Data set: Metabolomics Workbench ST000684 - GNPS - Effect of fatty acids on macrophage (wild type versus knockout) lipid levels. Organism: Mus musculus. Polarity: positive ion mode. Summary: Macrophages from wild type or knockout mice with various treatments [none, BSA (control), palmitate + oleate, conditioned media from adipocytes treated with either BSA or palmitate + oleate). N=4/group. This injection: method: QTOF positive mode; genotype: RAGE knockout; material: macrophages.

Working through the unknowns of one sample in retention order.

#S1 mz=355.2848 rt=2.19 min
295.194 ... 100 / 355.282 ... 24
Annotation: Best ion formula, uncertain: C21H39O4+. This scan alone may not settle the call. Much of the strong signal is not assigned to this ion.

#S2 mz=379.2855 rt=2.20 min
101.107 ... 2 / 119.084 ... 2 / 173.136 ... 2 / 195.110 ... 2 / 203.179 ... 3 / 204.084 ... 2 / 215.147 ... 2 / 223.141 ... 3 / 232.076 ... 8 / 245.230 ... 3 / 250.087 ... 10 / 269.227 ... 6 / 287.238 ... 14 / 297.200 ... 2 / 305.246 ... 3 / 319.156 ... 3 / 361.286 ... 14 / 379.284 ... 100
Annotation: Best ion formula, uncertain: C23H39O4+.

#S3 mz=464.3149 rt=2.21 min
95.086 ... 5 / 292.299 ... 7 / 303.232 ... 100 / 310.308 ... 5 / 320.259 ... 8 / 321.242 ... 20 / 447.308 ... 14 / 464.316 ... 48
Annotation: A weak lead: LPE O-18:2, C23H46NO6P, [M+H]+.
Peaks:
  464.316 C23H47NO6P+ (precursor)
  321.242 C20H33O3+
  320.259 C20H34NO2+
  310.308 C20H40NO+
  303.232 C20H31O2+
  292.299 C20H38N+
  95.086 C7H11+

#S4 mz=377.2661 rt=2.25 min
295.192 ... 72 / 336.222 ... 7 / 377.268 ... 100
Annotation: Best ion formula, uncertain: C21H38NaO4+. This ion alone may not settle the call.

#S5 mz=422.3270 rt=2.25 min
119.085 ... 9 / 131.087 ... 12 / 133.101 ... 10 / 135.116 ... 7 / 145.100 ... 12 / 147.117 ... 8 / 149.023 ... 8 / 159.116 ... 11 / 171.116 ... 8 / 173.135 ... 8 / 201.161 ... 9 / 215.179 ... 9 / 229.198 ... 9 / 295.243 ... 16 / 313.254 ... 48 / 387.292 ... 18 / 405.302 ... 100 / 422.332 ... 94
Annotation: Neutral losses: NH3 to 405.302. Fragments with one fitting formula: 147.117 C11H15+, 133.101 C10H13+.

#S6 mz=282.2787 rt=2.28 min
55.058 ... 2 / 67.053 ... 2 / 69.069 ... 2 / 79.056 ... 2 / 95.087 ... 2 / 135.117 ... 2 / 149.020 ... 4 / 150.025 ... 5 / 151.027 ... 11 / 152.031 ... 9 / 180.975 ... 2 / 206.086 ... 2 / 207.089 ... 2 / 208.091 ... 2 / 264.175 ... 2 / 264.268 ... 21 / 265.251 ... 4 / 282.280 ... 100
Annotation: Ion C18H36NO+, likely [M+H]+ of C18H35NO; structure open.

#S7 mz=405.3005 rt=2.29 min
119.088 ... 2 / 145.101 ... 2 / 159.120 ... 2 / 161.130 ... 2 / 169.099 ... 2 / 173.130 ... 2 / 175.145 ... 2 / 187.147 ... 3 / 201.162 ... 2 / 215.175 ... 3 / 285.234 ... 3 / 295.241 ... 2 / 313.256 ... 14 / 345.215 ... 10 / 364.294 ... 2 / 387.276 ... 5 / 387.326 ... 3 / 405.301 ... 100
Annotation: Best ion formula, uncertain: C25H41O4+. This ion alone may not settle the call.

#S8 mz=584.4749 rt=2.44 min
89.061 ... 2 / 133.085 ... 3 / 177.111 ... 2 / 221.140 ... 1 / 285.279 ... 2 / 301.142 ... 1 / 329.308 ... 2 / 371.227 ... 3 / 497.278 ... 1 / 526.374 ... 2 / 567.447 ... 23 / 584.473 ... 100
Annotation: [M+NH4]+ of C30H62O9; a weak lead is CCCCCCCCCCCCCCOCCOCCOCCOCCOCCOCCOCCOCCO or something close to it. Likely class: Organooxygen compounds.
Peaks:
  584.473 C30H66NO9+ (precursor)
  567.447 C30H63O9+ (loss of NH3)
  371.227 C16H35O9+
  285.279 C18H37O2+
  221.140 C10H21O5+
  177.111 C8H17O4+
  133.085 C6H13O3+
  89.061 C4H9O2+
Possible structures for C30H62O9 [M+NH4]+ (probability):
  CCCCCCCCCCCCCCOCCOCCOCCOCCOCCOCCOCCOCCO 0.39
  other 0.61
